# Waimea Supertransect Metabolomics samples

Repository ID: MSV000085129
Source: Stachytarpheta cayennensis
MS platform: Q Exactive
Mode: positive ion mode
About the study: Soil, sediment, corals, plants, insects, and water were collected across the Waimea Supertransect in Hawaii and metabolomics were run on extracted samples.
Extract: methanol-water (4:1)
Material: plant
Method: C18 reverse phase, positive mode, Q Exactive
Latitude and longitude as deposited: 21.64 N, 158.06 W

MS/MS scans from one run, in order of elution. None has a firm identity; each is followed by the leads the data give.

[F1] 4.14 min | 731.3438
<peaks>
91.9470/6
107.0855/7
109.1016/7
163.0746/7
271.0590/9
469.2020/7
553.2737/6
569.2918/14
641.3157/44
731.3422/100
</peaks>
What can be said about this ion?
Losses from the precursor: C6H10O5 to 569.2918. By mass alone: 109.1016 C8H13+, 107.0855 C8H11+.

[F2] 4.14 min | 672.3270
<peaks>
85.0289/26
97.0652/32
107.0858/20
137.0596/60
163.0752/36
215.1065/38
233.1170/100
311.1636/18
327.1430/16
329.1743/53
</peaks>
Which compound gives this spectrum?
By mass alone: 107.0858 C8H11+, 97.0652 C6H9O+, 85.0289 C4H5O2+. Ranked ion formulas (unconfirmed): C25H54NO19+, score 0.16.

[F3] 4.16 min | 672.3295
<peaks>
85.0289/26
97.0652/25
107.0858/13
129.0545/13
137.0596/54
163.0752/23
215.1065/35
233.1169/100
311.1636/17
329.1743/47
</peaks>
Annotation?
By mass alone: 129.0545 C6H9O3+, 107.0858 C8H11+, 97.0652 C6H9O+, 85.0289 C4H5O2+.

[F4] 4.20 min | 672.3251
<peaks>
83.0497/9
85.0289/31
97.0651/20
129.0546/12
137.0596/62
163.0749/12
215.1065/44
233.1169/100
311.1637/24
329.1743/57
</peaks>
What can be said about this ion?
By mass alone: 129.0546 C6H9O3+, 97.0651 C6H9O+, 85.0289 C4H5O2+, 83.0497 C5H7O+.

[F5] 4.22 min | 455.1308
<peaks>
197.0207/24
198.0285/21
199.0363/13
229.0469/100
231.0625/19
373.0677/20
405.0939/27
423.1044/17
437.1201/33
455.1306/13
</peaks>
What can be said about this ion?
Best ion formula, uncertain: C22H24NaO9+.
Fragment ions: 197.0207 C10H6NaO3+; 198.0285 C10H7NaO3+•; 199.0363 C10H8NaO3+; 229.0469 C11H10NaO4+; 231.0625 C11H12NaO4+; 423.1044 C21H20NaO8+ loss of CH4O; 437.1201 C22H22NaO8+ loss of H2O; 455.1306 C22H24NaO9+ precursor

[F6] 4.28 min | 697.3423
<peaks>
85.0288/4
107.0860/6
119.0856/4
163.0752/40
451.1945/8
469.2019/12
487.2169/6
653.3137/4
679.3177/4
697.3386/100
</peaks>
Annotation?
Best ion formula, uncertain: C33H54NaO14+. Another ion of the same compound would help confirm this.
Fragment ions: 85.0288 C4H5O2+; 107.0860 C8H11+; 119.0856 C9H11+; 163.0752 C10H11O2+; 451.1945 C21H32NaO9+; 653.3137 C31H50NaO13+ loss of C2H4O; 697.3386 C33H54NaO14+ precursor

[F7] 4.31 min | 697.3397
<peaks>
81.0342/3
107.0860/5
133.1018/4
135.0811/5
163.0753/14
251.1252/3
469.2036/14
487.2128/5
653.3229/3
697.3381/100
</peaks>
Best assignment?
Tentatively the lipid MGDG 24:4;O4 (C33H54O14, [M+Na]+). Another ion of the same compound would help confirm this.
Fragment ions: 81.0342 C5H5O+; 107.0860 C8H11+; 133.1018 C10H13+; 135.0811 C9H11O+; 163.0753 C10H11O2+; 251.1252 C12H20NaO4+; 469.2036 C21H34NaO10+; 697.3381 C33H54NaO14+ precursor

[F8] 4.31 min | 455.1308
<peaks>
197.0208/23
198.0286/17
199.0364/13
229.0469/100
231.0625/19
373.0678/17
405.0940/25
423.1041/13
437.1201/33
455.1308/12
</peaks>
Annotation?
Best ion formula, uncertain: C22H24NaO9+.
Fragment ions: 197.0208 C10H6NaO3+; 198.0286 C10H7NaO3+•; 199.0364 C10H8NaO3+; 229.0469 C11H10NaO4+; 231.0625 C11H12NaO4+; 423.1041 C21H20NaO8+ loss of CH4O; 437.1201 C22H22NaO8+ loss of H2O; 455.1308 C22H24NaO9+ precursor

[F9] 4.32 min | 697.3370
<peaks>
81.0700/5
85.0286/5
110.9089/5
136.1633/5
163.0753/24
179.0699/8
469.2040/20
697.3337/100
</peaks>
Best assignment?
By mass alone: 85.0286 C4H5O2+, 81.0700 C6H9+.

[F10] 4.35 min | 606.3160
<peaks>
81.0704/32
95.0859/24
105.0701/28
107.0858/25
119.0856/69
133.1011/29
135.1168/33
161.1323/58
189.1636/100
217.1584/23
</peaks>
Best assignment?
By mass alone: 161.1323 C12H17+, 135.1168 C10H15+, 133.1011 C10H13+, 119.0856 C9H11+, 107.0858 C8H11+, 105.0701 C8H9+, 95.0859 C7H11+, 81.0704 C6H9+. Ranked ion formulas (unconfirmed): C34H44N3O7+, score 0.16.

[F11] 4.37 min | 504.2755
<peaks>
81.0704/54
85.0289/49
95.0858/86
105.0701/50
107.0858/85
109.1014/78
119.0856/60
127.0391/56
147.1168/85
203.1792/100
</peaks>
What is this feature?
By mass alone: 147.1168 C11H15+, 127.0391 C6H7O3+, 119.0856 C9H11+, 109.1014 C8H13+, 107.0858 C8H11+, 105.0701 C8H9+, 95.0858 C7H11+, 85.0289 C4H5O2+, 81.0704 C6H9+. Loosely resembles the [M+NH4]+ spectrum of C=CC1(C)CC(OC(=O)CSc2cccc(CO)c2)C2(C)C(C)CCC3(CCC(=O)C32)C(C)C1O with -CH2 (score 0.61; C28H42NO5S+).

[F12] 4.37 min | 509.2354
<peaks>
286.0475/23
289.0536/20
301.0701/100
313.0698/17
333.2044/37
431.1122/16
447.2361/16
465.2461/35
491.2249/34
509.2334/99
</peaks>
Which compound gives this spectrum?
Ion formula C24H38NaO10+; adduct and structure open. A better scan would help confirm this.

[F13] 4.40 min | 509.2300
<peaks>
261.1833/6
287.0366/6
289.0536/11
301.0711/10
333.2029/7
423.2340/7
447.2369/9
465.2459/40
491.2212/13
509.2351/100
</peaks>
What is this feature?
Losses from the precursor: H2O to 491.2212.

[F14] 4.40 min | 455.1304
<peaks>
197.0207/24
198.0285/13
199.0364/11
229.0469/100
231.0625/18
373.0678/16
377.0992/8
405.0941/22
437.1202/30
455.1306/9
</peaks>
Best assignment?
Best ion formula, uncertain: C22H24NaO9+.
Fragment ions: 197.0207 C10H6NaO3+; 198.0285 C10H7NaO3+•; 199.0364 C10H8NaO3+; 229.0469 C11H10NaO4+; 231.0625 C11H12NaO4+; 377.0992 C20H18NaO6+ loss of C2H6O3; 437.1202 C22H22NaO8+ loss of H2O; 455.1306 C22H24NaO9+ precursor

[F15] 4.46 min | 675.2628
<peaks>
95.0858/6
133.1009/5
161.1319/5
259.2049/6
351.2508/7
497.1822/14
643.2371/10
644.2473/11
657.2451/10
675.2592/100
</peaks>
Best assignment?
Best ion formula, uncertain: C32H44NaO14+. A better scan would help confirm this.
Fragment ions: 95.0858 C7H11+; 133.1009 C10H13+; 161.1319 C12H17+; 259.2049 C18H27O+; 351.2508 C19H36NaO4+; 643.2371 C31H40NaO13+ loss of CH4O; 675.2592 C32H44NaO14+ precursor

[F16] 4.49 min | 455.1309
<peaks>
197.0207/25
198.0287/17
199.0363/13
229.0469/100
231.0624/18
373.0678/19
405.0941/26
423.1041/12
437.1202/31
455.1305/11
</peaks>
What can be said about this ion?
Best ion formula, uncertain: C22H24NaO9+.
Fragment ions: 197.0207 C10H6NaO3+; 198.0287 C10H7NaO3+•; 199.0363 C10H8NaO3+; 229.0469 C11H10NaO4+; 231.0624 C11H12NaO4+; 423.1041 C21H20NaO8+ loss of CH4O; 437.1202 C22H22NaO8+ loss of H2O; 455.1305 C22H24NaO9+ precursor

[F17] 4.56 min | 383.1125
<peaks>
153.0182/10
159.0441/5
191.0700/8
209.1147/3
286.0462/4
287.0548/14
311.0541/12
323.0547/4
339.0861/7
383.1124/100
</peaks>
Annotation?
Best ion formula, uncertain: C21H19O7+.
Fragment ions: 153.0182 C7H5O4+; 159.0441 C10H7O2+; 191.0700 C11H11O3+; 287.0548 C15H11O6+ loss of C6H8O; 323.0547 C18H11O6+ loss of C3H8O; 339.0861 C19H15O6+ loss of C2H4O; 383.1124 C21H19O7+ precursor

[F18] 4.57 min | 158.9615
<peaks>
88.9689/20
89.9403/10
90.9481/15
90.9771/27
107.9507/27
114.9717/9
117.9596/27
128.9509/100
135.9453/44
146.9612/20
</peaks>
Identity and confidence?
Likely inorganic or metal-containing ion.

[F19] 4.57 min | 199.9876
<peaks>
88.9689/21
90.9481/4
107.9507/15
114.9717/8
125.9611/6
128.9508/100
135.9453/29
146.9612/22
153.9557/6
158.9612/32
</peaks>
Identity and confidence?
Likely inorganic or metal-containing ion.

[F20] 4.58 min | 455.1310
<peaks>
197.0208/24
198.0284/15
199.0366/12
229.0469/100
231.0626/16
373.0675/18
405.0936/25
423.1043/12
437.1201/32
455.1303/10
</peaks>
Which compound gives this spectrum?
Best ion formula, uncertain: C22H24NaO9+.
Fragment ions: 197.0208 C10H6NaO3+; 198.0284 C10H7NaO3+•; 199.0366 C10H8NaO3+; 229.0469 C11H10NaO4+; 231.0626 C11H12NaO4+; 423.1043 C21H20NaO8+ loss of CH4O; 437.1201 C22H22NaO8+ loss of H2O; 455.1303 C22H24NaO9+ precursor

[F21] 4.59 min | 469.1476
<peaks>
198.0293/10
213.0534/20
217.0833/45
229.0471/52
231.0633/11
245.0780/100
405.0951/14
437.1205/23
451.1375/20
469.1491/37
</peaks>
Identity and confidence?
Losses from the precursor: H2O to 451.1375.

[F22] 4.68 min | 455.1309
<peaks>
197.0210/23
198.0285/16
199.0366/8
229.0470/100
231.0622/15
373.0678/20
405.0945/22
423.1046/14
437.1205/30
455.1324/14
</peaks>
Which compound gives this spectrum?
Best ion formula, uncertain: C22H24NaO9+.
Fragment ions: 197.0210 C10H6NaO3+; 198.0285 C10H7NaO3+•; 199.0366 C10H8NaO3+; 229.0470 C11H10NaO4+; 231.0622 C11H12NaO4+; 423.1046 C21H20NaO8+ loss of CH4O; 437.1205 C22H22NaO8+ loss of H2O; 455.1324 C22H24NaO9+ precursor

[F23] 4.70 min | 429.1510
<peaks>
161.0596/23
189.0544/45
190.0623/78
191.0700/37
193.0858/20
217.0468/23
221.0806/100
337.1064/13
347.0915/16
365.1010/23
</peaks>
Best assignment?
Ranked ion formulas (unconfirmed): C21H26NaO8+, score 0.15.

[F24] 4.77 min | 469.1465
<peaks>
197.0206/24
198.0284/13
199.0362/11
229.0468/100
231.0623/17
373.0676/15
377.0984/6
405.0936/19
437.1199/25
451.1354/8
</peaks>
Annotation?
Best ion formula, uncertain: C23H26NaO9+. Possibly formed in the source.
Fragment ions: 197.0206 C10H6NaO3+; 198.0284 C10H7NaO3+•; 199.0362 C10H8NaO3+; 229.0468 C11H10NaO4+; 231.0623 C11H12NaO4+; 437.1199 C22H22NaO8+ loss of CH4O; 451.1354 C23H24NaO8+ loss of H2O

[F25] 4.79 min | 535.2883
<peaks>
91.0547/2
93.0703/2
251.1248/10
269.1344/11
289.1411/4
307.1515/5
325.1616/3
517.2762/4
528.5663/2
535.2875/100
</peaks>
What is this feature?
Best ion formula, uncertain: C27H44NaO9+. A better scan would help confirm this.
Fragment ions: 91.0547 C7H7+; 93.0703 C7H9+; 251.1248 C12H20NaO4+; 289.1411 C15H22NaO4+; 307.1515 C15H24NaO5+; 325.1616 C15H26NaO6+; 517.2762 C27H42NaO8+ loss of H2O; 535.2875 C27H44NaO9+ precursor

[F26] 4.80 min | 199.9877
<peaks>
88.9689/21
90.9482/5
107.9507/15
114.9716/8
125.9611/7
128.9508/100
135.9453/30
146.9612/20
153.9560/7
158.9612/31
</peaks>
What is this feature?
Likely inorganic or metal-containing ion.

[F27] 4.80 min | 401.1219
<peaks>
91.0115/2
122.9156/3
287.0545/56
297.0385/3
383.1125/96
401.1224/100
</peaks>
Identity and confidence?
Best ion formula, uncertain: C21H21O8+.
Fragment ions: 287.0545 C15H11O6+; 383.1125 C21H19O7+ loss of H2O; 401.1224 C21H21O8+ precursor

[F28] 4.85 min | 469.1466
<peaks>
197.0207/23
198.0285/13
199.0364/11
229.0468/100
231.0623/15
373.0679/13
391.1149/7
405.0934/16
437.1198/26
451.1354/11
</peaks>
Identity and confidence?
Best ion formula, uncertain: C23H26NaO9+. Possibly formed in the source.
Fragment ions: 197.0207 C10H6NaO3+; 198.0285 C10H7NaO3+•; 199.0364 C10H8NaO3+; 229.0468 C11H10NaO4+; 231.0623 C11H12NaO4+; 391.1149 C21H20NaO6+ loss of C2H6O3; 437.1198 C22H22NaO8+ loss of CH4O; 451.1354 C23H24NaO8+ loss of H2O

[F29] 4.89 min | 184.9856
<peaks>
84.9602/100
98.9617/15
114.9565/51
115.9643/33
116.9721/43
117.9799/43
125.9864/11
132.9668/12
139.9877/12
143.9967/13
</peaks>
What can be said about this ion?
Likely inorganic or metal-containing ion.

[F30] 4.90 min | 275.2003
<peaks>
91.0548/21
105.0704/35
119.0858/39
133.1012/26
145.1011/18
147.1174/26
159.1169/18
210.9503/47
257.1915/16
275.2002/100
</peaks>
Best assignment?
Ion formula C18H27O2+; adduct and structure open. Likely class: Fatty Acyls.
Fragment ions: 91.0548 C7H7+; 105.0704 C8H9+; 119.0858 C9H11+; 133.1012 C10H13+; 145.1011 C11H13+; 147.1174 C11H15+; 159.1169 C12H15+; 275.2002 C18H27O2+ precursor

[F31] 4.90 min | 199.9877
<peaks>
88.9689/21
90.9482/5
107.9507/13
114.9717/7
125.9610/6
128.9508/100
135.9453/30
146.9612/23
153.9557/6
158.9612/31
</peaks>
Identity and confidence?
Likely inorganic or metal-containing ion.

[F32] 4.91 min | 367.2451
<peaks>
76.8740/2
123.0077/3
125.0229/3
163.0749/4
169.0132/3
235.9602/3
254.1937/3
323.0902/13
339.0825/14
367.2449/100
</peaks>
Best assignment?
Ion formula C19H36NaO5+; adduct and structure open. Another ion of the same compound would help confirm this.

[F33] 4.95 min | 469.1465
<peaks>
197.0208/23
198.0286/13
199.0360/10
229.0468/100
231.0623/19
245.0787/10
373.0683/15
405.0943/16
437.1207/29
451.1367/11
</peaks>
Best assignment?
Best ion formula, uncertain: C23H26NaO9+. Possibly formed in the source.
Fragment ions: 197.0208 C10H6NaO3+; 198.0286 C10H7NaO3+•; 199.0360 C10H8NaO3+; 229.0468 C11H10NaO4+; 231.0623 C11H12NaO4+; 245.0787 C12H14NaO4+; 437.1207 C22H22NaO8+ loss of CH4O; 451.1367 C23H24NaO8+ loss of H2O

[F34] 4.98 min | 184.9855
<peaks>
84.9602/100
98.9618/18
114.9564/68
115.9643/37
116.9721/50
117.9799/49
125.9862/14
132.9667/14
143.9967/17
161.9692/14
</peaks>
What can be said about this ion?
Likely inorganic or metal-containing ion.
